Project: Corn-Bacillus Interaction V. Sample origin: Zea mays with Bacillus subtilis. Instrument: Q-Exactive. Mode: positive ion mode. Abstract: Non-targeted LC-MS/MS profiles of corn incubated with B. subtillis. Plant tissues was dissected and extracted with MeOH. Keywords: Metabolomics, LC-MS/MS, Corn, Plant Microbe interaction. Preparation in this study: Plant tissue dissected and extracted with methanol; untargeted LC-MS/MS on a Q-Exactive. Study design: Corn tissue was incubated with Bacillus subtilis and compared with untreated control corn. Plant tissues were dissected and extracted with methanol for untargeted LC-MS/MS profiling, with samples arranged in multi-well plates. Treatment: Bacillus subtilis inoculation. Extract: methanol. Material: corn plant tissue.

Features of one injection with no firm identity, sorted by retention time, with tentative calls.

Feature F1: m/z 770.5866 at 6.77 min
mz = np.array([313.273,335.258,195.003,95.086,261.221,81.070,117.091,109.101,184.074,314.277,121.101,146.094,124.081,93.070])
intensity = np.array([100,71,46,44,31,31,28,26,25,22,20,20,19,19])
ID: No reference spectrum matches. No formula scored well. By mass alone: 121.101 C9H13+, 117.091 C6H13O2+, 109.101 C8H13+, 95.086 C7H11+, 93.070 C7H9+, 81.070 C6H9+.

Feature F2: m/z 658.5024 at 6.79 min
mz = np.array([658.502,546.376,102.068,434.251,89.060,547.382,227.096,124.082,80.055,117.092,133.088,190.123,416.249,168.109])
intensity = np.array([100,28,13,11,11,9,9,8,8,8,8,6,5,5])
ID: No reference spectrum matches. No formula scored well. By mass alone: 89.060 C4H9O2+.

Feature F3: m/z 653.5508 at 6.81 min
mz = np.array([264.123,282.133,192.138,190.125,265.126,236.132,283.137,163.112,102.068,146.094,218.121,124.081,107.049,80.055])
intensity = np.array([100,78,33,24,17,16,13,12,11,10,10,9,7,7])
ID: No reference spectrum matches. No formula scored well. By mass alone: 163.112 C11H15O+, 107.049 C7H7O+.

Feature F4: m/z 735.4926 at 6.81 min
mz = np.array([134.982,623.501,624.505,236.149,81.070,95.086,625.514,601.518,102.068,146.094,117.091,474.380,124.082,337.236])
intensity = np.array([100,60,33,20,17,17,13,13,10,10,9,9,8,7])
label = ["CH5NaO4P+","","","","C6H9+","C7H11+","C39H70NaO4+ (CH3O4P lost)","","","","C6H13O2+","","",""]
ID: Best ion formula, uncertain: C40H73NaO8P+. This ion alone may not settle the call.

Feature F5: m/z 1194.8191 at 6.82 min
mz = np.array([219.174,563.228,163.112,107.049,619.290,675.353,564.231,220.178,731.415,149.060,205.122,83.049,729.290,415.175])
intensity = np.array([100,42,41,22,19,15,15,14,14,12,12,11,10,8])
label = ["C15H23O+","","C11H15O+","C7H7O+ hydroxybenzyl","","C40H51O9+","","","C44H59O9+","C9H9O2+","C13H17O2+","C5H7O+","C41H45O12+","C23H27O7+"]
ID: [M+NH4]+ of C73H108O12, probably Antioxidant 1010, CC(C)(C)c1cc(CCC(=O)OCC(COC(=O)CCc2cc(C(C)(C)C)c(O)c(C(C)(C)C)c2)(COC(=O)CCc2cc(C(C)(C)C)c(O)c(C(C)(C)C)c2)COC(=O)CCc2cc(C(C)(C)C)c(O)c(C(C)(C)C)c2)cc(C(C)(C)C)c1O.
Structure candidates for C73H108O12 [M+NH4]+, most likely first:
  0.84 Antioxidant 1010, CC(C)(C)c1cc(CCC(=O)OCC(COC(=O)CCc2cc(C(C)(C)C)c(O)c(C(C)(C)C)c2)(COC(=O)CCc2cc(C(C)(C)C)c(O)c(C(C)(C)C)c2)COC(=O)CCc2cc(C(C)(C)C)c(O)c(C(C)(C)C)c2)cc(C(C)(C)C)c1O
  0.16 not listed

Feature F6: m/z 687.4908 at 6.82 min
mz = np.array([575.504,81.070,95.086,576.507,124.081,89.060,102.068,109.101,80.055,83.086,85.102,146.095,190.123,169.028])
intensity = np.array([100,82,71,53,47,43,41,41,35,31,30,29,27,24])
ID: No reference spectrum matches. No formula scored well. By mass alone: 109.101 C8H13+, 95.086 C7H11+, 89.060 C4H9O2+, 85.102 C6H13+, 81.070 C6H9+.

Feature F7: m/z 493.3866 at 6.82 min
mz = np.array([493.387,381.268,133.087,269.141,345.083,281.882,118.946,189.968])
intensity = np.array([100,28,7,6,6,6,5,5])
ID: Best ion formula, uncertain: C28H54NaO5+. A better scan would help confirm this.

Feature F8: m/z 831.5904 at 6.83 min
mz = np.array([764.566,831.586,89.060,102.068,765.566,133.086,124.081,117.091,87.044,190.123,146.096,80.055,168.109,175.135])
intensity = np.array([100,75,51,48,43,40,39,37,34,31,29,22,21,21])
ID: Best ion formula, uncertain: C49H84O8P+. A better scan would help confirm this.

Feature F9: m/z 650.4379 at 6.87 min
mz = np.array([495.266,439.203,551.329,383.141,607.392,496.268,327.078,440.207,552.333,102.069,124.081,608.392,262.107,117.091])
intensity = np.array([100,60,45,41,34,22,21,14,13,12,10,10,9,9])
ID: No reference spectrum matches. No formula scored well. By mass alone: 117.091 C6H13O2+.

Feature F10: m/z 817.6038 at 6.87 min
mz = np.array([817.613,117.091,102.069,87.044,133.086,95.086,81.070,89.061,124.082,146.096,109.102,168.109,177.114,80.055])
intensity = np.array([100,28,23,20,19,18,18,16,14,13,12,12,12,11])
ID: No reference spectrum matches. No formula scored well. By mass alone: 146.096 C10H12N+, 133.086 C6H13O3+, 117.091 C6H13O2+, 95.086 C7H11+, 89.061 C4H9O2+, 87.044 C4H7O2+, 81.070 C6H9+.

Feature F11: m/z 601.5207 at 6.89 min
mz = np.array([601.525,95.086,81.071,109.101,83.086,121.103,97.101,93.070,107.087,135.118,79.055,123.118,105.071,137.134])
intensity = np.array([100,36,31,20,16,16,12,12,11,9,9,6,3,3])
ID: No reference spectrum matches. No formula scored well. By mass alone: 123.118 C9H15+, 109.101 C8H13+, 97.101 C7H13+, 95.086 C7H11+, 93.070 C7H9+, 83.086 C6H11+.

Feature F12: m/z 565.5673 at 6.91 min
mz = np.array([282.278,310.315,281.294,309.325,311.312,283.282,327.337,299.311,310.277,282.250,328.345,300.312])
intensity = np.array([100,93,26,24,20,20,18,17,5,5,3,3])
label = ["C18H36NO+","","C18H37N2+","C20H41N2+","","","C20H43N2O+","","","","",""]
ID: [M+H]+ of C36H72N2O2; probably N-[2-(hexadecanoylamino)ethyl]octadecanamide, CCCCCCCCCCCCCCCCCC(=O)NCCNC(=O)CCCCCCCCCCCCCCC or a near isomer. Class: Fatty Acyls. A better scan would help confirm this.
Structure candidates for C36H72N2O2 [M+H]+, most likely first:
  0.71 N-[2-(hexadecanoylamino)ethyl]octadecanamide, CCCCCCCCCCCCCCCCCC(=O)NCCNC(=O)CCCCCCCCCCCCCCC
  0.29 not listed

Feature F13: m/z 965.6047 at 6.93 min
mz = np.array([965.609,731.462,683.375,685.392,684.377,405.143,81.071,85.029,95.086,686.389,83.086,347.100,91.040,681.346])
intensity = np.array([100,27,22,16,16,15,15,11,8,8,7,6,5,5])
label = ["C51H91NaO13P+ (precursor)","C40H69NaO8P+","","","","C19H27NaO6P+","C6H9+","C4H5O2+","C7H11+","","C6H11+","","C3H7O3+",""]
ID: A weak lead: PI 42:4, C51H91O13P, [M+Na]+. A better scan would help confirm this.

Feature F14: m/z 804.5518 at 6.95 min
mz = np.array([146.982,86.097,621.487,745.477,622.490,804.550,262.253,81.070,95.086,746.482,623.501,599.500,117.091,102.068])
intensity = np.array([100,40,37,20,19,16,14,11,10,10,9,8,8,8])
label = ["C2H5NaO4P+","C5H12N+","","C41H71NaO8P+ (C3H9N lost)","C35H70NNaO4P+ (C9H10O4 lost)","C44H80NNaO8P+ (precursor)","C18H32N+","C6H9+","C7H11+","","","C37H68NaO4+","C6H13O2+",""]
ID: A weak lead: PC 36:4, C44H80NO8P, [M+Na]+.

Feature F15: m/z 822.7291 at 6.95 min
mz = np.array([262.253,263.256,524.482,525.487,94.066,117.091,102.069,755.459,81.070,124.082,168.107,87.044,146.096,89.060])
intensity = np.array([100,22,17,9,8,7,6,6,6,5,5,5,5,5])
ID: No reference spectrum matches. No formula scored well. By mass alone: 146.096 C10H12N+, 117.091 C6H13O2+, 87.044 C4H7O2+, 81.070 C6H9+.

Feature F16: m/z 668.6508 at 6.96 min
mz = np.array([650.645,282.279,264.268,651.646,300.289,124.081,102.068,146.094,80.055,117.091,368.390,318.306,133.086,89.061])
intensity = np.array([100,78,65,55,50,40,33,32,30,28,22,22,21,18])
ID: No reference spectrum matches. No formula scored well. By mass alone: 133.086 C6H13O3+, 89.061 C4H9O2+.

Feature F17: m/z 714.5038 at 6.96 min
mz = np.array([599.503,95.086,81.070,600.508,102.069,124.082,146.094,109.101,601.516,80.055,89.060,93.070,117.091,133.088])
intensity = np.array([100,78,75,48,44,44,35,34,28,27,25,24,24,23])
label = ["","C7H11+","C6H9+","","","","","C8H13+","","","","C7H9+","C6H13O2+",""]
ID: Best ion formula, uncertain: C39H73NO8P+.

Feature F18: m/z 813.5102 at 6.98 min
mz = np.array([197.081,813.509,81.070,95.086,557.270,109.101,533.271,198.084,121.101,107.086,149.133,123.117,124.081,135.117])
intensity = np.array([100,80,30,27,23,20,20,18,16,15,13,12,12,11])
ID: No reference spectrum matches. No formula scored well. By mass alone: 149.133 C11H17+, 135.117 C10H15+, 123.117 C9H15+, 121.101 C9H13+, 109.101 C8H13+, 107.086 C8H11+, 95.086 C7H11+, 81.070 C6H9+.

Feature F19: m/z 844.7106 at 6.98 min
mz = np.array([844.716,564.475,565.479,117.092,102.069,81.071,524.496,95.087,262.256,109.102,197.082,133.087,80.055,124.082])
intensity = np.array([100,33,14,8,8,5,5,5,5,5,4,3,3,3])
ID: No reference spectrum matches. No formula scored well. By mass alone: 109.102 C8H13+, 81.071 C6H9+.

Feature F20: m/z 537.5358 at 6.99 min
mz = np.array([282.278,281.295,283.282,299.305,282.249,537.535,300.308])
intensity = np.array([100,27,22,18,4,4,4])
label = ["C18H36NO+","C18H37N2+","","C18H39N2O+","","C34H69N2O2+ (precursor)",""]
ID: Tentatively N-[2-(hexadecanoylamino)ethyl]hexadecanamide, CCCCCCCCCCCCCCCC(=O)NCCNC(=O)CCCCCCCCCCCCCCC or a related isomer (C34H68N2O2, [M+H]+). Class: Fatty Acyls.
Structure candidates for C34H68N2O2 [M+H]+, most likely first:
  0.68 N-[2-(hexadecanoylamino)ethyl]hexadecanamide, CCCCCCCCCCCCCCCC(=O)NCCNC(=O)CCCCCCCCCCCCCCC
  0.32 not listed

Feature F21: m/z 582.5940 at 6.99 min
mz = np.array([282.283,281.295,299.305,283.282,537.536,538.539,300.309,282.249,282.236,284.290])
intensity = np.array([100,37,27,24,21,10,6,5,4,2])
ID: Best ion formula, uncertain: C36H76N3O2+. Some main peaks are unassigned, so the spectrum may be mixed.
